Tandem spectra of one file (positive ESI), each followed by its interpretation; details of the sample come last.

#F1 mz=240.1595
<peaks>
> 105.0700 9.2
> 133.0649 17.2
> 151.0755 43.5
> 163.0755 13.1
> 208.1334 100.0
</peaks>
Fragments with one fitting formula: 105.0700 C8H9+. tR 2.8 min.

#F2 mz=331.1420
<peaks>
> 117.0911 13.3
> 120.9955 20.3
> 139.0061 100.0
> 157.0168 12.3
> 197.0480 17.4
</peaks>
No confident match or formula. tR 2.8 min.

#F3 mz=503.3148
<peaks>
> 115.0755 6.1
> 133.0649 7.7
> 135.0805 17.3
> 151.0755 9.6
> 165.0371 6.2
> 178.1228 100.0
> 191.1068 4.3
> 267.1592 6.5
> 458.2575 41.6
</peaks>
No annotation. tR 3.0 min.

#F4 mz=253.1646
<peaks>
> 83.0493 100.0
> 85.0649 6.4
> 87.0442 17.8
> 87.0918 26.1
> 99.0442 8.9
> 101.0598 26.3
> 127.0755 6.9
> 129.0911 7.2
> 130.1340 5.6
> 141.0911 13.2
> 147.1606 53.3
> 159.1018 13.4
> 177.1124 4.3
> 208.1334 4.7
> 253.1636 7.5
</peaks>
Fragments with one fitting formula: 147.1606 C6H19N4+, 130.1340 C6H16N3+, 87.0918 C4H11N2+. tR 2.8 min.

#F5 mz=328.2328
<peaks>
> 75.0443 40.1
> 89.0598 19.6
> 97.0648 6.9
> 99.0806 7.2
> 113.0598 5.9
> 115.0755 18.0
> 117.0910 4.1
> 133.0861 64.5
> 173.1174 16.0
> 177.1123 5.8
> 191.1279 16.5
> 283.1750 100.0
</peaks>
Fragments with one fitting formula: 89.0598 C4H9O2+, 75.0443 C3H7O2+. Commonly read as 89.0598 (polyethylene glycol unit), though other structures fit. tR 2.8 min.

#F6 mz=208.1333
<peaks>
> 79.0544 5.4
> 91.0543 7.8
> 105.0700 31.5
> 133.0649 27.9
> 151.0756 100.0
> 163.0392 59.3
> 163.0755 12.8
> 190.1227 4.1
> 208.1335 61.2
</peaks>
Fragments with one fitting formula: 105.0700 C8H9+, 91.0543 C7H7+, 79.0544 C6H7+. tR 2.9 min.

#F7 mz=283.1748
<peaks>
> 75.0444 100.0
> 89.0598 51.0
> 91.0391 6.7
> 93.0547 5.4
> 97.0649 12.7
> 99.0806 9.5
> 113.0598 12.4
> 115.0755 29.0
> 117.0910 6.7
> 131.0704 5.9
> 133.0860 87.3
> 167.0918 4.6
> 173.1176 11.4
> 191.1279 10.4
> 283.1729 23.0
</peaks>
Fragments with one fitting formula: 93.0547 C3H9O3+, 91.0391 C3H7O3+, 89.0598 C4H9O2+, 75.0444 C3H7O2+. Commonly read as 89.0598 (polyethylene glycol unit), though other structures fit. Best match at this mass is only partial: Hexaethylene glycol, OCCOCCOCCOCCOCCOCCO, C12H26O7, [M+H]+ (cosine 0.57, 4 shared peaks). tR 2.9 min.

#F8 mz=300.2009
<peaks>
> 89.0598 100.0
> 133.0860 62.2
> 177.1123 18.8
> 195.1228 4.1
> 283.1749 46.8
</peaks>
Fragments with one fitting formula: 89.0598 C4H9O2+. Commonly read as 89.0598 (polyethylene glycol unit), though other structures fit. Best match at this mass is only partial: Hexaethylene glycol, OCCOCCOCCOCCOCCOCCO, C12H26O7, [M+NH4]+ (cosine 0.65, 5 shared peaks). tR 2.9 min.

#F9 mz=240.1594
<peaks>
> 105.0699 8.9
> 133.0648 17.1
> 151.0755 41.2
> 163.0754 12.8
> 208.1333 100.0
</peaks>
Fragments with one fitting formula: 105.0699 C8H9+. tR 2.9 min.

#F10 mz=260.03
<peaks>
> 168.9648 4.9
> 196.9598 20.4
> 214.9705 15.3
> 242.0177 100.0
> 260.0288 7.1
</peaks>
Unknown. tR 2.9 min.

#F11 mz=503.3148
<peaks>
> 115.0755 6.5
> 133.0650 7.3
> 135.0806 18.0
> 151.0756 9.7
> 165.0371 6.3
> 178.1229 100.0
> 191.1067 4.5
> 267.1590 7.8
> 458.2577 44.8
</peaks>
Unassigned. tR 2.9 min.

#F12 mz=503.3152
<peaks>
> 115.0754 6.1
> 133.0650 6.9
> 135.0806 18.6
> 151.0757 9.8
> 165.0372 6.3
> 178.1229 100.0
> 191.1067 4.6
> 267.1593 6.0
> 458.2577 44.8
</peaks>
Unassigned. tR 2.8 min.

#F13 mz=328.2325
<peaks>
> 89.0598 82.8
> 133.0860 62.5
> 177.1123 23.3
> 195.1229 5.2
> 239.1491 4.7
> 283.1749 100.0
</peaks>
Fragments with one fitting formula: 89.0598 C4H9O2+. Commonly read as 89.0598 (polyethylene glycol unit), though other structures fit. tR 2.9 min.

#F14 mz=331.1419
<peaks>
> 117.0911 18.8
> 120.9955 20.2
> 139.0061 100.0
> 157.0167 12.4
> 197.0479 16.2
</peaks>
Unknown. tR 2.9 min.

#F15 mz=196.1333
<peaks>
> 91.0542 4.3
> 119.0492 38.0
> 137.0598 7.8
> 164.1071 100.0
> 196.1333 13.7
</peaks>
No annotation. tR 2.8 min.

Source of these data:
Source given for the study: environmental samples
Instrument: Q Exactive
Preparation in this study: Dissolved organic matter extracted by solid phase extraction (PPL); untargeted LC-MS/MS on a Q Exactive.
Run details: material: coral reef dissolved organic matter (PPL extract); extract: solid phase extraction PPL; setting: coral reef incubation experiment
Title: Coral reef DOM - REACTOME Hawaii 2017
